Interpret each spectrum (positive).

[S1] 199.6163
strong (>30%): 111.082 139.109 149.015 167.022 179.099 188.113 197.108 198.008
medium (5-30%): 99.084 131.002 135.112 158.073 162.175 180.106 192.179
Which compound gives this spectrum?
Not annotated. Elutes at 6.1 min.

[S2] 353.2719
strong (>30%): 261.220 [C18H29O+ (C3H8O3 lost)]
medium (5-30%): 107.091 117.071 [C9H9+] 123.115 129.074 149.100 187.150 [C14H19+] 219.208 [C16H27+] 225.266 233.225 [C17H29+] 243.212 [C18H27+] 254.878 283.979 299.125 305.180 335.266 347.095 351.167
What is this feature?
Tentative composition C21H37O4+. The call may need more than this one scan. Confidence 0.64. Elutes at 6.0 min.

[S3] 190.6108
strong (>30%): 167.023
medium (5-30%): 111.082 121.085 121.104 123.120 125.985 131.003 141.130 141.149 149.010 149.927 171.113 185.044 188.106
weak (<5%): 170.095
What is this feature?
Unassigned. Elutes at 6.1 min.

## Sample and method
Source: Homo sapiens
Instrument: maXis
Sample metadata: material: facial skin swab; extract: ethanol-water 1:1; method: C18 reverse phase, ESI positive, maXis; clinical group: healthy
Project: Shiseido skin samples
Repository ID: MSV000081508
